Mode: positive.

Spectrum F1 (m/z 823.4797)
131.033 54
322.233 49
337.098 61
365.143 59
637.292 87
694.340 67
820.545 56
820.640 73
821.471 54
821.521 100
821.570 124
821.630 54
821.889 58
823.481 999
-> Tentative composition C42H72NaO14+. This scan alone may not settle the call. tR 525 s.

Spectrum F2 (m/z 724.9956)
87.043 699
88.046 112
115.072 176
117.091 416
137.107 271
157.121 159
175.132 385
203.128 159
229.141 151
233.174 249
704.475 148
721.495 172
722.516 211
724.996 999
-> Fragments with one fitting formula: 137.107 C8H13N2+, 87.043 C4H7O2+. tR 516 s.

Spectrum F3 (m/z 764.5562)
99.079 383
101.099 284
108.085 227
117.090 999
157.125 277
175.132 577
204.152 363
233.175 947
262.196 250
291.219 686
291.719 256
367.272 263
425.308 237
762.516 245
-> A weak lead: PC 36:4, C44H80NO8P, [M+H-H2O]+. This scan alone may not settle the call. Confidence 0.68. tR 515 s.
Peaks: m/z 99.079 C6H11O+ | m/z 117.090 C6H13O2+ | m/z 175.132 C9H19O3+ | m/z 233.175 C12H25O4+ | m/z 291.219 C18H29NO2+• | m/z 367.272 C21H37NO4+•

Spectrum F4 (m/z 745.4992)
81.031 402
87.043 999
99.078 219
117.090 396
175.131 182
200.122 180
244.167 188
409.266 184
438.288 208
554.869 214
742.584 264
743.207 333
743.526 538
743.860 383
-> Fragments with one fitting formula: 87.043 C4H7O2+. tR 527 s.

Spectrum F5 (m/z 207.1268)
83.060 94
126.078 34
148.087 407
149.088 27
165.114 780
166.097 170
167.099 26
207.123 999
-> No confident match or formula. tR 529 s.

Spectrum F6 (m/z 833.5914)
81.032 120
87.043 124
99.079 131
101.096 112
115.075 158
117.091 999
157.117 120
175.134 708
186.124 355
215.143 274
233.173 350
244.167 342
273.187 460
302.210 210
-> Fragments with one fitting formula: 117.091 C6H13O2+, 115.075 C6H11O2+, 101.096 C6H13O+. tR 535 s.

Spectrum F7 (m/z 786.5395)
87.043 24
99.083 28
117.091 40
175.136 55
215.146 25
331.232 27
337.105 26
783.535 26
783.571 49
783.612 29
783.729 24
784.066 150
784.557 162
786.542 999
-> Tentative composition C46H77NO7P+. This scan alone may not settle the call. tR 511 s.

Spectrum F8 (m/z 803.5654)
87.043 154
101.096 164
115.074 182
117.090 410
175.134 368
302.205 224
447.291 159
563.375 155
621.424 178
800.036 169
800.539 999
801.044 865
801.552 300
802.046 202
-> Fragments with one fitting formula: 101.096 C6H13O+. tR 531 s.

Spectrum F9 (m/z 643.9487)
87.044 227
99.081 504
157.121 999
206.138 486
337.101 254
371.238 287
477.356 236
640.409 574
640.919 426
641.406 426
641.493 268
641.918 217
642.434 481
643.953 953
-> Fragments with one fitting formula: 99.081 C6H11O+, 87.044 C4H7O2+. tR 519 s.

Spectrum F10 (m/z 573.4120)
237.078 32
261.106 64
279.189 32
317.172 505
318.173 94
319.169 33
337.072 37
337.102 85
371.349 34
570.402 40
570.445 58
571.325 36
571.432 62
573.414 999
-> Tentative composition C33H58NaO6+. This scan alone may not settle the call. Confidence 0.76. tR 521 s.
Peaks: m/z 317.172 C17H26NaO4+ | m/z 371.349 C23H47O3+ | m/z 573.414 precursor

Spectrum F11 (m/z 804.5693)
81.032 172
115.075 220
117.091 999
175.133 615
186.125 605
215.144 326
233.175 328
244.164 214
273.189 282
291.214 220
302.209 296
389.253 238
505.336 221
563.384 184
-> Fragments with one fitting formula: 117.091 C6H13O2+, 115.075 C6H11O2+. tR 524 s.

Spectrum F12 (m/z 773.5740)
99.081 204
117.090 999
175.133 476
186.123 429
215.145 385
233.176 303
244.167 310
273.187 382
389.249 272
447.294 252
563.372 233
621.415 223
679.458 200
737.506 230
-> Fragments with one fitting formula: 99.081 C6H11O+. tR 515 s.

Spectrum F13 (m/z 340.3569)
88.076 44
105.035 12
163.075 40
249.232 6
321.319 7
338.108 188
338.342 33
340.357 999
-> Tentative composition C22H46NO+. tR 514 s.

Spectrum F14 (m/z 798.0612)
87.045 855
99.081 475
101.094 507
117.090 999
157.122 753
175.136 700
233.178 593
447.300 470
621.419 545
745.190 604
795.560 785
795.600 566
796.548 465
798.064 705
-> Unassigned. tR 530 s.

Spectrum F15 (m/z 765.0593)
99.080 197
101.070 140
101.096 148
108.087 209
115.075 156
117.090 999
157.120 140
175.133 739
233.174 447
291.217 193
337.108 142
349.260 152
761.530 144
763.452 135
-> Fragments with one fitting formula: 115.075 C6H11O2+, 101.096 C6H13O+, 101.070 C4H9N2O+. tR 514 s.

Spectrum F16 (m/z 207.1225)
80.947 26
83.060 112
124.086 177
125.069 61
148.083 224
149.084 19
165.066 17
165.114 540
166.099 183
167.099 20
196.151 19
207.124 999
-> Composition C10H15N4O+; not identified further. This scan alone may not settle the call. tR 520 s.

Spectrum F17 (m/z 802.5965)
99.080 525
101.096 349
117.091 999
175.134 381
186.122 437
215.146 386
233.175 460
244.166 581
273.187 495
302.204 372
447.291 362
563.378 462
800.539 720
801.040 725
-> Fragments with one fitting formula: 101.096 C6H13O+, 99.080 C6H11O+. tR 529 s.

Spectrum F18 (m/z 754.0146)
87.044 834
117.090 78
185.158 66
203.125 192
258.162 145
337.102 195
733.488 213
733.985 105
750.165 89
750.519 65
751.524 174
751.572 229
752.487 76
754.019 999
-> Fragments with one fitting formula: 87.044 C4H7O2+. tR 525 s.

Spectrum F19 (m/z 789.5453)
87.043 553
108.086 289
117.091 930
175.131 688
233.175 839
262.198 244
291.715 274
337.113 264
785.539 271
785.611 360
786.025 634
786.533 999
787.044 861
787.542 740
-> Fragments with one fitting formula: 117.091 C6H13O2+, 87.043 C4H7O2+. tR 530 s.

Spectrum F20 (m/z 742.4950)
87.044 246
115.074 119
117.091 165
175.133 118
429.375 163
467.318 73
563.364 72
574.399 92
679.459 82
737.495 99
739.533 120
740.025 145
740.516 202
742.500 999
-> Fragments with one fitting formula: 117.091 C6H13O2+, 87.044 C4H7O2+. tR 511 s.

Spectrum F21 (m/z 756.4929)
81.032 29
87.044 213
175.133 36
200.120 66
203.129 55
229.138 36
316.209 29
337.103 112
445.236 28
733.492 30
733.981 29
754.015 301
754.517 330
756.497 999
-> Fragments with one fitting formula: 87.044 C4H7O2+. tR 524 s.

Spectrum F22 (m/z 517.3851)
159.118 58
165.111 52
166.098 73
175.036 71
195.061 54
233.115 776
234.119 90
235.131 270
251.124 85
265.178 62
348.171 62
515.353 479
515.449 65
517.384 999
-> Likely formula C30H54O5 ([M+Na]+, ion C30H54NaO5+). This scan alone may not settle the call. Confidence 0.78. tR 526 s.
Peaks: m/z 165.111 C7H17O4+ | m/z 175.036 C8H8NaO3+ | m/z 195.061 C8H12NaO4+ | m/z 233.115 C12H18NaO3+ | m/z 235.131 C12H20NaO3+ | m/z 251.124 C12H20NaO4+ | m/z 265.178 C16H25O3+ | m/z 517.384 precursor

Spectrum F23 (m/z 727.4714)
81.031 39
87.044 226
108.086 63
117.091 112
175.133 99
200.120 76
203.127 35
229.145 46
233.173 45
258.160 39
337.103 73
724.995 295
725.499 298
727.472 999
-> Fragments with one fitting formula: 117.091 C6H13O2+, 87.044 C4H7O2+. tR 517 s.

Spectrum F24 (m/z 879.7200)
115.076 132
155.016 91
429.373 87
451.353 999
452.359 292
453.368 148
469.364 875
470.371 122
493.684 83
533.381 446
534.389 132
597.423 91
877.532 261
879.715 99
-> Tentative composition C58H96NaO4+. This scan alone may not settle the call. Confidence 0.87. tR 512 s.
Peaks: m/z 115.076 C6H11O2+ | m/z 429.373 C29H49O2+ | m/z 451.353 C29H48NaO2+ | m/z 453.368 C29H50NaO2+ | m/z 597.423 C39H58NaO3+ | m/z 879.715 precursor

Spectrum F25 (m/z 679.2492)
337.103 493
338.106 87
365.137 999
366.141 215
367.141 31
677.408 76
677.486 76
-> Candidate ion formulas, none certain: C35H39N2O12+ 0.08. tR 517 s.

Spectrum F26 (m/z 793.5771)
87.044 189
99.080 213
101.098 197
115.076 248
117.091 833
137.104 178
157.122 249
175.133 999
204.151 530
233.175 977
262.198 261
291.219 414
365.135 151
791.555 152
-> Fragments with one fitting formula: 157.122 C9H17O2+, 117.091 C6H13O2+, 87.044 C4H7O2+. tR 527 s.

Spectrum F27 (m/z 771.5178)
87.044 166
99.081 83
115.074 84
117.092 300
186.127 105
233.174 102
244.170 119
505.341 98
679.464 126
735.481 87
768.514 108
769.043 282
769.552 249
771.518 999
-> Fragments with one fitting formula: 99.081 C6H11O+, 87.044 C4H7O2+. tR 521 s.

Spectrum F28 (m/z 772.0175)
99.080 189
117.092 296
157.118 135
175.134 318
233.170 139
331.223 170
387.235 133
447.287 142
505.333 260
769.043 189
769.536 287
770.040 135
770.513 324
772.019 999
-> Fragments with one fitting formula: 99.080 C6H11O+. tR 520 s.

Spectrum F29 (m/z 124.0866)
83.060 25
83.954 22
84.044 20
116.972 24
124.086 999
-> Tentative composition C6H10N3+. tR 530 s.

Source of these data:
Source: Homo sapiens
Mass spectrometer: maXis
Material: feces
Dataset: Danone fermentation study
